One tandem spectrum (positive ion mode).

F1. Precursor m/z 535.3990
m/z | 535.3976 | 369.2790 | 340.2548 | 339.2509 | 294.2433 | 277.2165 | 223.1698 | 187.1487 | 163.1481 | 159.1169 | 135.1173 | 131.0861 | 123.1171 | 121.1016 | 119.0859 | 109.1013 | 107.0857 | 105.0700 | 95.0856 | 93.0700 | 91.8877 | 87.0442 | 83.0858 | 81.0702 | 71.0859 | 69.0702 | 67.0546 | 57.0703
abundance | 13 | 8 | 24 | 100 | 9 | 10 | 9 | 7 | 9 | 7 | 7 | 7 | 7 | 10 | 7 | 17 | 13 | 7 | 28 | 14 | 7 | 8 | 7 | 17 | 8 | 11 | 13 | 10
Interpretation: Best ion formula, uncertain: C30H56NaO6+. This ion alone may not settle the call. (p = 0.69). It comes off at 6.6 min.
Peak formulas, by exact mass: 535.3976 = C30H56NaO6+ precursor | 339.2509 = C18H36NaO4+ loss of C12H20O2 | 277.2165 = C18H29O2+ | 223.1698 = C14H23O2+ | 187.1487 = C14H19+ | 163.1481 = C12H19+ | 159.1169 = C12H15+ | 135.1173 = C10H15+ | 131.0861 = C10H11+ | 123.1171 = C9H15+ | 121.1016 = C9H13+ | 119.0859 = C9H11+ | 109.1013 = C8H13+ | 107.0857 = C8H11+ | 105.0700 = C8H9+ | 95.0856 = C7H11+ | 93.0700 = C7H9+ | 87.0442 = C4H7O2+ | 83.0858 = C6H11+ | 81.0702 = C6H9+ | 71.0859 = C5H11+ | 69.0702 = C5H9+ | 67.0546 = C5H7+ | 57.0703 = C4H9+

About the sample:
Organism or sample type: Homo sapiens
Mass spectrometer: Q Exactive
Study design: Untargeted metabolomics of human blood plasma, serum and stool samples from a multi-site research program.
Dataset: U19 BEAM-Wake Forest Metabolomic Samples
